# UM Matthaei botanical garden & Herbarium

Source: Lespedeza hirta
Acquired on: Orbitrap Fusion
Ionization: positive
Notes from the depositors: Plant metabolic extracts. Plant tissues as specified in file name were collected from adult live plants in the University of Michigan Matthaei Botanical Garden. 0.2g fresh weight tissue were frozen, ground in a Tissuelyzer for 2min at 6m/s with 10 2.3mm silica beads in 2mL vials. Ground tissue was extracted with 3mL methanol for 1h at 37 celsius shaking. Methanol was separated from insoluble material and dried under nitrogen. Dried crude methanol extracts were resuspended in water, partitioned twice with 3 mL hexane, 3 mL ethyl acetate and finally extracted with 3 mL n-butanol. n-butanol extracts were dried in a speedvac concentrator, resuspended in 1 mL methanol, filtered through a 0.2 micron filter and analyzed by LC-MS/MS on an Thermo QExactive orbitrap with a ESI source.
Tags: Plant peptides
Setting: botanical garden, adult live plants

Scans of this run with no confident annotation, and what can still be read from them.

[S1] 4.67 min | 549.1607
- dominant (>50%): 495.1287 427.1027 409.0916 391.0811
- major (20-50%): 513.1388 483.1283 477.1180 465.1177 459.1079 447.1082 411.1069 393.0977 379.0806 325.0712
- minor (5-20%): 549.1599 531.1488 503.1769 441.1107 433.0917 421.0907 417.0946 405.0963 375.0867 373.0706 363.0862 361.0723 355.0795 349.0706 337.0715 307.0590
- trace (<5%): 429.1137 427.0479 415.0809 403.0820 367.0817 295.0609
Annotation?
Ion C26H29O13+, likely [M+H]+ of C26H28O13; structure open. Likely class: Flavonoids.
Assigned peaks: 295.0609 C17H11O5+ | 325.0712 C18H13O6+ | 337.0715 C19H13O6+ | 367.0817 C20H15O7+ | 403.0820 C23H15O7+ | 405.0963 C23H17O7+ | 411.1069 C22H19O8+ | 421.0907 C23H17O8+ | 427.1027 C22H19O9+ | 433.0917 C24H17O8+ | 447.1082 C25H19O8+ | 459.1079 C26H19O8+ (H10O5 lost) | 465.1177 C25H21O9+ (CH8O4 lost) | 477.1180 C26H21O9+ (H8O4 lost) | 483.1283 C25H23O10+ (CH6O3 lost) | 495.1287 C26H23O10+ (3 H2O lost) | 513.1388 C26H25O11+ (2 H2O lost) | 531.1488 C26H27O12+ (H2O lost) | 549.1599 C26H29O13+ (precursor)

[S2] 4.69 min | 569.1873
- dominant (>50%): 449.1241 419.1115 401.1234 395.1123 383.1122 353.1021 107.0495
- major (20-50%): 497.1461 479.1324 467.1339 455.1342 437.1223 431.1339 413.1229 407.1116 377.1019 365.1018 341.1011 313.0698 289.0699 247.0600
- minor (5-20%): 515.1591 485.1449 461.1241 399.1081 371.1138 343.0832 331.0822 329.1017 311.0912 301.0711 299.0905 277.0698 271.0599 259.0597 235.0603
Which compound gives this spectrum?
Tentative composition C26H33O14+. A better scan would help confirm this.
Assigned peaks: 107.0495 C7H7O+ | 235.0603 C12H11O5+ | 247.0600 C13H11O5+ | 259.0597 C14H11O5+ | 271.0599 C15H11O5+ | 289.0699 C15H13O6+ | 301.0711 C16H13O6+ | 311.0912 C18H15O5+ | 313.0698 C17H13O6+ | 329.1017 C18H17O6+ | 331.0822 C17H15O7+ | 341.1011 C19H17O6+ | 371.1138 C20H19O7+ | 401.1234 C21H21O8+ | 407.1116 C23H19O7+ | 419.1115 C24H19O7+ | 431.1339 C22H23O9+ | 437.1223 C24H21O8+ | 449.1241 C25H21O8+ | 455.1342 C24H23O9+ | 467.1339 C25H23O9+ | 479.1324 C26H23O9+ (H10O5 lost) | 485.1449 C25H25O10+ (CH8O4 lost) | 497.1461 C26H25O10+ (H8O4 lost)

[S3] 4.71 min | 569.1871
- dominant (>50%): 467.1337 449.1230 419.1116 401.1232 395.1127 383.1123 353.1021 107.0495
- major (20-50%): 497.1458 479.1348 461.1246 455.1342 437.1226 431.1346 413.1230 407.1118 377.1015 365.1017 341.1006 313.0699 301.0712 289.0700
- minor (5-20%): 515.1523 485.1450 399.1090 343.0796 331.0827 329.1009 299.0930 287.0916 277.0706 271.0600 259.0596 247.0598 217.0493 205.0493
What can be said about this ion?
Ion C26H33O14+, likely [M+H]+ of C26H32O14; structure open. A better scan would help confirm this.
Assigned peaks: 107.0495 C7H7O+ | 205.0493 C11H9O4+ | 217.0493 C12H9O4+ | 247.0598 C13H11O5+ | 259.0596 C14H11O5+ | 271.0600 C15H11O5+ | 277.0706 C14H13O6+ | 287.0916 C16H15O5+ | 289.0700 C15H13O6+ | 301.0712 C16H13O6+ | 313.0699 C17H13O6+ | 331.0827 C17H15O7+ | 401.1232 C21H21O8+ | 407.1118 C23H19O7+ | 419.1116 C24H19O7+ | 431.1346 C22H23O9+ | 437.1226 C24H21O8+ | 449.1230 C25H21O8+ | 455.1342 C24H23O9+ | 467.1337 C25H23O9+ | 479.1348 C26H23O9+ (H10O5 lost) | 485.1450 C25H25O10+ (CH8O4 lost) | 497.1458 C26H25O10+ (H8O4 lost)

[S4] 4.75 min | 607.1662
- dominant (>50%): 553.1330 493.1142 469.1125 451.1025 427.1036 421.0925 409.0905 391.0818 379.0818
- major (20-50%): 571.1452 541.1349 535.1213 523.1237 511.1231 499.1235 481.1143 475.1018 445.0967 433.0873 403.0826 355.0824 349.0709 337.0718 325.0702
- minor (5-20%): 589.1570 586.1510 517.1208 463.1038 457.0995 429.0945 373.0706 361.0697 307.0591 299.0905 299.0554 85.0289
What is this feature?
Ion C28H31O15+, likely [M+H]+ of C28H30O15; structure open. Likely class: Flavonoids.
Assigned peaks: 85.0289 C4H5O2+ | 299.0554 C16H11O6+ | 299.0905 C17H15O5+ | 325.0702 C18H13O6+ | 337.0718 C19H13O6+ | 349.0709 C20H13O6+ | 355.0824 C19H15O7+ | 379.0818 C21H15O7+ | 427.1036 C22H19O9+ | 445.0967 C18H21O13+ | 457.0995 C19H21O13+ | 463.1038 C25H19O9+ | 469.1125 C24H21O10+ | 475.1018 C26H19O9+ | 481.1143 C25H21O10+ | 493.1142 C26H21O10+ | 499.1235 C25H23O11+ | 511.1231 C26H23O11+ (C2H8O4 lost) | 517.1208 C21H25O15+ (C7H6 lost) | 523.1237 C27H23O11+ (CH8O4 lost) | 541.1349 C27H25O12+ (CH6O3 lost) | 553.1330 C28H25O12+ (3 H2O lost) | 571.1452 C28H27O13+ (2 H2O lost) | 589.1570 C28H29O14+ (H2O lost)

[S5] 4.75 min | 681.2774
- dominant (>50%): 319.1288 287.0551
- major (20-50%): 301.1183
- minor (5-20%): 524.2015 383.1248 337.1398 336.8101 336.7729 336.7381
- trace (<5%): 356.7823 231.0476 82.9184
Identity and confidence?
Tentative formulas, best first: C37H42N2NaO9+, score 0.30. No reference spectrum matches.

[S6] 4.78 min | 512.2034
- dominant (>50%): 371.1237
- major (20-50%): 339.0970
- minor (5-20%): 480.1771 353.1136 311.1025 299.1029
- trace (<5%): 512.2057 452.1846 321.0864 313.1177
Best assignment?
Losses from the precursor: CH4O to 480.1771. Tentative formulas, best first: C26H30N3O8+, score 0.09. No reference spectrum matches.

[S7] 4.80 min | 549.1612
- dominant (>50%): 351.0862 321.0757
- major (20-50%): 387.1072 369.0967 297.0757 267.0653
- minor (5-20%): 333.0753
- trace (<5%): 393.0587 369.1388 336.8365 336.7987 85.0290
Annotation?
[M+H]+ of C26H28O13; a weak lead is O=c1cc(-c2ccccc2)oc2c(OC3OC(CO)C(O)C(O)C3O)cc(C3OCC(O)C(O)C3O)c(O)c12 or something close to it.
Assigned peaks: 267.0653 C16H11O4+ | 297.0757 C17H13O5+ | 321.0757 C19H13O5+ | 351.0862 C20H15O6+ | 369.0967 C20H17O7+ | 387.1072 C20H19O8+

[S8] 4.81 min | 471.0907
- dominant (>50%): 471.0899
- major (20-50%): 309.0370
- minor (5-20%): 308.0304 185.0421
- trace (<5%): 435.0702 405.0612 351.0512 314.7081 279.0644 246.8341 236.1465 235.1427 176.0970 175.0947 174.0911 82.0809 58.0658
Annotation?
[M+Na]+ of C21H20O11; probably Kaempferol-3-O-glucoside, O=c1c(OC2OC(CO)C(O)C(O)C2O)c(-c2ccc(O)cc2)oc2cc(O)cc(O)c12 or a near isomer. Likely class: Flavonoids.
Ranked candidates for C21H20O11 [M+Na]+: Kaempferol-3-O-glucoside, O=c1c(OC2OC(CO)C(O)C(O)C2O)c(-c2ccc(O)cc2)oc2cc(O)cc(O)c12: 0.75 | something else: 0.25
Assigned peaks: 185.0421 C6H10NaO5+ | 308.0304 C15H9NaO6+• | 309.0370 C15H10NaO6+ | 351.0512 C19H11O7+ | 471.0899 C21H20NaO11+ (precursor)

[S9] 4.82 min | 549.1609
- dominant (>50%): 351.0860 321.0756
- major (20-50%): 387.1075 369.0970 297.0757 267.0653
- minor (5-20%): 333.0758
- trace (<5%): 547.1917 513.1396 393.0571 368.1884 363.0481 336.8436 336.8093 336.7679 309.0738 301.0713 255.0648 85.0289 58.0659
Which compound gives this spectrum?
[M+H]+ of C26H28O13; a weak lead is O=c1cc(-c2ccccc2)oc2c(OC3OC(CO)C(O)C(O)C3O)cc(C3OCC(O)C(O)C3O)c(O)c12 or something close to it. Likely class: Flavonoids.
Assigned peaks: 267.0653 C16H11O4+ | 297.0757 C17H13O5+ | 321.0756 C19H13O5+ | 351.0860 C20H15O6+ | 369.0970 C20H17O7+ | 387.1075 C20H19O8+

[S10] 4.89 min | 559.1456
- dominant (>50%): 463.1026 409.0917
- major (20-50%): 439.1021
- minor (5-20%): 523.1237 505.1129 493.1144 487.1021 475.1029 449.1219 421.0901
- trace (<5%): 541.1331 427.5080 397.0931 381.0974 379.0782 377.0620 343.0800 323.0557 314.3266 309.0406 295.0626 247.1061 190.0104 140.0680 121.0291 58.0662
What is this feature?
Tentative composition C27H27O13+. Another ion of the same compound would help confirm this.
Assigned peaks: 381.0974 C21H17O7+ | 397.0931 C21H17O8+ | 409.0917 C22H17O8+ | 439.1021 C23H19O9+ | 449.1219 C25H21O8+ | 463.1026 C25H19O9+ (C2H8O4 lost) | 475.1029 C26H19O9+ (CH8O4 lost) | 487.1021 C27H19O9+ (H8O4 lost) | 493.1144 C26H21O10+ (CH6O3 lost) | 505.1129 C27H21O10+ (3 H2O lost) | 523.1237 C27H23O11+ (2 H2O lost)

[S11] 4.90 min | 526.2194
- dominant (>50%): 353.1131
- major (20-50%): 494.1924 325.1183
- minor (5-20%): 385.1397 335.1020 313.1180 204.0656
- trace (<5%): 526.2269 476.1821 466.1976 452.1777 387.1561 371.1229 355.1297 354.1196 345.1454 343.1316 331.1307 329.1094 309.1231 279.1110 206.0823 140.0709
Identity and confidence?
Tentative composition C27H32N3O8+.
Assigned peaks: 140.0709 C7H10NO2+ | 204.0656 C11H10NO3+ | 309.1231 C18H17N2O3+ | 313.1180 C17H17N2O4+ | 325.1183 C18H17N2O4+ | 335.1020 C19H15N2O4+ | 353.1131 C19H17N2O5+ | 355.1297 C19H19N2O5+ | 385.1397 C20H21N2O6+ | 494.1924 C26H28N3O7+ (CH4O lost)

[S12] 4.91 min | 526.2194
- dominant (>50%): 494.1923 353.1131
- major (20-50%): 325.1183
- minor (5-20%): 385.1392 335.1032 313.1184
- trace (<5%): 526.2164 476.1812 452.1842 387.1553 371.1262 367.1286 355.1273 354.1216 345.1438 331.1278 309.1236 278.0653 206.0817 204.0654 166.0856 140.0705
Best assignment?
Tentative composition C27H32N3O8+.
Assigned peaks: 140.0705 C7H10NO2+ | 204.0654 C11H10NO3+ | 313.1184 C17H17N2O4+ | 325.1183 C18H17N2O4+ | 335.1032 C19H15N2O4+ | 353.1131 C19H17N2O5+ | 385.1392 C20H21N2O6+ | 494.1923 C26H28N3O7+ (CH4O lost) | 526.2164 C27H32N3O8+ (precursor)

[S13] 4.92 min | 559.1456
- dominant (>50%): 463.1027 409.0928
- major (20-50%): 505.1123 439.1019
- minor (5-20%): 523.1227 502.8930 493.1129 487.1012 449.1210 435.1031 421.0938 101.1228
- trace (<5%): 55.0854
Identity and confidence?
Tentative composition C27H27O13+. Another ion of the same compound would help confirm this.
Assigned peaks: 409.0928 C22H17O8+ | 421.0938 C23H17O8+ | 439.1019 C23H19O9+ | 463.1027 C25H19O9+ (C2H8O4 lost) | 487.1012 C27H19O9+ (H8O4 lost) | 493.1129 C26H21O10+ (CH6O3 lost) | 505.1123 C27H21O10+ (3 H2O lost) | 523.1227 C27H23O11+ (2 H2O lost)

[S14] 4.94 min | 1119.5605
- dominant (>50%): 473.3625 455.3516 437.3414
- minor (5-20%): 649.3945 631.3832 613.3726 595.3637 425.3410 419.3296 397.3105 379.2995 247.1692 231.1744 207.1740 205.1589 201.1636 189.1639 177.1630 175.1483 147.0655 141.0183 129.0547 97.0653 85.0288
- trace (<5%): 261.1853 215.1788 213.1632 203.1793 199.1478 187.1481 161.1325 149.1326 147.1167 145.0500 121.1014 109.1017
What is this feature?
[M+H]+ of C54H86O24; a weak lead is CC1OC(OC2C(OC3C(OC4CCC5(C)C(CCC6(C)C5CC=C5C7CC(C)(COC8OC(CO)C(O)C(O)C8O)CC(=O)C7(C)CCC56C)C4(C)CO)OC(C(=O)O)C(O)C3O)OC(CO)C(O)C2O)C(O)C(O)C1O or something close to it. Likely class: Prenol lipids.
Ranked candidates for C54H86O24 [M+H]+: CC1OC(OC2C(OC3C(OC4CCC5(C)C(CCC6(C)C5CC=C5C7CC(C)(COC8OC(CO)C(O)C(O)C8O)CC(=O)C7(C)CCC56C)C4(C)CO)OC(C(=O)O)C(O)C3O)OC(CO)C(O)C2O)C(O)C(O)C1O: 0.11 | something else: 0.89
Assigned peaks: 85.0288 C4H5O2+ | 97.0653 C6H9O+ | 129.0547 C6H9O3+ | 141.0183 C6H5O4+ | 145.0500 C6H9O4+ | 147.0655 C6H11O4+ | 149.1326 C11H17+ | 161.1325 C12H17+ | 175.1483 C13H19+ | 177.1630 C13H21+ | 187.1481 C14H19+ | 189.1639 C14H21+ | 199.1478 C15H19+ | 201.1636 C15H21+ | 203.1793 C15H23+ | 205.1589 C14H21O+ | 207.1740 C14H23O+ | 213.1632 C16H21+ | 231.1744 C16H23O+ | 247.1692 C16H23O2+ | 261.1853 C17H25O2+ | 379.2995 C27H39O+ | 397.3105 C27H41O2+ | 425.3410 C29H45O2+ | 437.3414 C30H45O2+ | 455.3516 C30H47O3+ | 473.3625 C30H49O4+ | 631.3832 C36H55O9+ | 649.3945 C36H57O10+

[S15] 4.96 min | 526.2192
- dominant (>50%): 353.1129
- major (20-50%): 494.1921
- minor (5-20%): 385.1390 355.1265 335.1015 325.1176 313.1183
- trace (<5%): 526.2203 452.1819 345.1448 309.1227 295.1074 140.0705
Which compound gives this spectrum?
Tentative composition C27H32N3O8+.
Assigned peaks: 313.1183 C17H17N2O4+ | 325.1176 C18H17N2O4+ | 353.1129 C19H17N2O5+ | 385.1390 C20H21N2O6+ | 494.1921 C26H28N3O7+ (CH4O lost) | 526.2203 C27H32N3O8+ (precursor)

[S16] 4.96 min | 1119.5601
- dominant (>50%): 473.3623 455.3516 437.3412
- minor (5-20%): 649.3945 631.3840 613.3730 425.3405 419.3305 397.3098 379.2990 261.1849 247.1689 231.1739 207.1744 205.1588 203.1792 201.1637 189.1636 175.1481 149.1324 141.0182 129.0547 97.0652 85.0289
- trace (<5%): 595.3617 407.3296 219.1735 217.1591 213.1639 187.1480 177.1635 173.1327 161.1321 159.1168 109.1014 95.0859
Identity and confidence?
[M+H]+ of C54H86O24; a weak lead is CC1OC(OC2C(OC3C(OC4CCC5(C)C(CCC6(C)C5CC=C5C7CC(C)(COC8OC(CO)C(O)C(O)C8O)CC(=O)C7(C)CCC56C)C4(C)CO)OC(C(=O)O)C(O)C3O)OC(CO)C(O)C2O)C(O)C(O)C1O or something close to it. Likely class: Prenol lipids.
Ranked candidates for C54H86O24 [M+H]+: CC1OC(OC2C(OC3C(OC4CCC5(C)C(CCC6(C)C5CC=C5C7CC(C)(COC8OC(CO)C(O)C(O)C8O)CC(=O)C7(C)CCC56C)C4(C)CO)OC(C(=O)O)C(O)C3O)OC(CO)C(O)C2O)C(O)C(O)C1O: 0.11 | something else: 0.89
Assigned peaks: 85.0289 C4H5O2+ | 97.0652 C6H9O+ | 129.0547 C6H9O3+ | 141.0182 C6H5O4+ | 149.1324 C11H17+ | 159.1168 C12H15+ | 173.1327 C13H17+ | 175.1481 C13H19+ | 177.1635 C13H21+ | 187.1480 C14H19+ | 189.1636 C14H21+ | 201.1637 C15H21+ | 203.1792 C15H23+ | 205.1588 C14H21O+ | 207.1744 C14H23O+ | 213.1639 C16H21+ | 231.1739 C16H23O+ | 247.1689 C16H23O2+ | 261.1849 C17H25O2+ | 379.2990 C27H39O+ | 397.3098 C27H41O2+ | 407.3296 C29H43O+ | 419.3305 C30H43O+ | 425.3405 C29H45O2+ | 437.3412 C30H45O2+ | 455.3516 C30H47O3+ | 473.3623 C30H49O4+ | 631.3840 C36H55O9+ | 649.3945 C36H57O10+
